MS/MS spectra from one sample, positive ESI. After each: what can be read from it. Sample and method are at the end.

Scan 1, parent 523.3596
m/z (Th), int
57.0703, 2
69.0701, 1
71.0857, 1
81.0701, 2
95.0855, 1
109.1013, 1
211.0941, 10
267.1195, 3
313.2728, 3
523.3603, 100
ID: Best ion formula, uncertain: C28H52NaO7+. RT 341 s.
Annotated peaks: m/z 57.0703 C4H9+; m/z 69.0701 C5H9+; m/z 71.0857 C5H11+; m/z 81.0701 C6H9+; m/z 95.0855 C7H11+; m/z 109.1013 C8H13+; m/z 211.0941 C9H16NaO4+; m/z 313.2728 C19H37O3+; m/z 523.3603 C28H52NaO7+ precursor

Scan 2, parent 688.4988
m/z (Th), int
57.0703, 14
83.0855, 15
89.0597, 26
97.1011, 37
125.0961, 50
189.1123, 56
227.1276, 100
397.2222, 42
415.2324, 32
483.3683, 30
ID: Best ion formula, uncertain: C37H70NO10+. RT 347 s.
Annotated peaks: m/z 57.0703 C4H9+; m/z 83.0855 C6H11+; m/z 97.1011 C7H13+; m/z 189.1123 C9H17O4+; m/z 227.1276 C12H19O4+; m/z 415.2324 C21H35O8+; m/z 483.3683 C28H51O6+

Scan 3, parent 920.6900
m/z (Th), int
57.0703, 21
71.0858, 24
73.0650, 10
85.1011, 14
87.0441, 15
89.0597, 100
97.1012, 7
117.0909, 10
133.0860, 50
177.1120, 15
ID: Likely CCCCCCCCCCCCCCCCOCCOCCOCCOCCOCCOCCOCCOCCOCCOCCOCCOCCOCCOCCOCCO or a close isomer (C46H94O16, [M+NH4]+). (p = 0.72). RT 346 s.
Annotated peaks: m/z 57.0703 C4H9+; m/z 71.0858 C5H11+; m/z 73.0650 C4H9O+; m/z 85.1011 C6H13+; m/z 87.0441 C4H7O2+; m/z 89.0597 C4H9O2+; m/z 97.1012 C7H13+; m/z 117.0909 C6H13O2+; m/z 133.0860 C6H13O3+; m/z 177.1120 C8H17O4+
Candidates for C46H94O16 [M+NH4]+, with the chance of each: CCCCCCCCCCCCCCCCOCCOCCOCCOCCOCCOCCOCCOCCOCCOCCOCCOCCOCCOCCOCCO, p=0.72; other, p=0.28

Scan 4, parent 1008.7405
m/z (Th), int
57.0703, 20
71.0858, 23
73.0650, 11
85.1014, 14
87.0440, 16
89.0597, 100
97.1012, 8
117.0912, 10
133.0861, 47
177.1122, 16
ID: Ion C50H106NO18+, likely [M+NH4]+ of C50H102O18; structure open. This scan alone may not settle the call. (p = 0.84). RT 346 s.
Annotated peaks: m/z 57.0703 C4H9+; m/z 71.0858 C5H11+; m/z 73.0650 C4H9O+; m/z 85.1014 C6H13+; m/z 87.0440 C4H7O2+; m/z 89.0597 C4H9O2+; m/z 97.1012 C7H13+; m/z 117.0912 C6H13O2+; m/z 133.0861 C6H13O3+; m/z 177.1122 C8H17O4+
Candidates for C50H102O18 [M+NH4]+, with the chance of each: CCCCCCCCCCCCCCCCOCCOCCOCCOCCOCCOCCOCCOCCOCCOCCOCCOCCOCCOCCOCCOCCOCCO, p=0.45; other, p=0.55

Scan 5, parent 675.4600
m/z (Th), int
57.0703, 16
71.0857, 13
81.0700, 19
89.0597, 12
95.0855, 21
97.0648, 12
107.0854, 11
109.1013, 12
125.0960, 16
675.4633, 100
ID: Candidate ion formulas, none certain: C43H63O6+ (96% of fragment height). By mass alone: 109.1013 C8H13+, 89.0597 C4H9O2+, 81.0700 C6H9+, 71.0857 C5H11+, 57.0703 C4H9+. Possible markers: 89.0597 (polyethylene glycol unit). RT 341 s.

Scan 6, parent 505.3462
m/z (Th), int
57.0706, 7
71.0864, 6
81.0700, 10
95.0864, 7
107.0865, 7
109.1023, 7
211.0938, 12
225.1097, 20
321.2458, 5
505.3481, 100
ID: Best ion formula, uncertain: C28H50NaO6+. This ion alone may not settle the call. (p = 0.63). RT 342 s.
Annotated peaks: m/z 57.0706 C4H9+; m/z 71.0864 C5H11+; m/z 81.0700 C6H9+; m/z 95.0864 C7H11+; m/z 107.0865 C8H11+; m/z 109.1023 C8H13+; m/z 211.0938 C9H16NaO4+; m/z 225.1097 C10H18NaO4+; m/z 505.3481 C28H50NaO6+ precursor

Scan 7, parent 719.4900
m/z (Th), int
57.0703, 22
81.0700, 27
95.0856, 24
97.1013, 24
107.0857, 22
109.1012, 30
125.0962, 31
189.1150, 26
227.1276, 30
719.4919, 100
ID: By mass alone: 107.0857 C8H11+, 97.1013 C7H13+, 57.0703 C4H9+. RT 341 s.

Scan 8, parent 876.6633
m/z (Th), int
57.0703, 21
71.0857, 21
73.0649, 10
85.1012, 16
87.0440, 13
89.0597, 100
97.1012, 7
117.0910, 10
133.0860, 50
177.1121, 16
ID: Tentatively CCCCCCCCCCCCCCCCOCCOCCOCCOCCOCCOCCOCCOCCOCCOCCOCCOCCOCCOCCO or a related isomer (C44H90O15, [M+NH4]+). Likely class: Organooxygen compounds. (p = 0.52). RT 347 s.
Annotated peaks: m/z 57.0703 C4H9+; m/z 71.0857 C5H11+; m/z 73.0649 C4H9O+; m/z 85.1012 C6H13+; m/z 87.0440 C4H7O2+; m/z 89.0597 C4H9O2+; m/z 97.1012 C7H13+; m/z 117.0910 C6H13O2+; m/z 133.0860 C6H13O3+; m/z 177.1121 C8H17O4+
Candidates for C44H90O15 [M+NH4]+, with the chance of each: CCCCCCCCCCCCCCCCOCCOCCOCCOCCOCCOCCOCCOCCOCCOCCOCCOCCOCCOCCO, p=0.43; other, p=0.57

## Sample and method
Sample origin: Homo sapiens
MS platform: Q Exactive
Preparation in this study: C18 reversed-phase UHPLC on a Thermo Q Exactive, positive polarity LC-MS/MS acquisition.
Method: C18 RP-UHPLC, positive mode, Q Exactive
Material: feces
Project: ONR HumanStudy
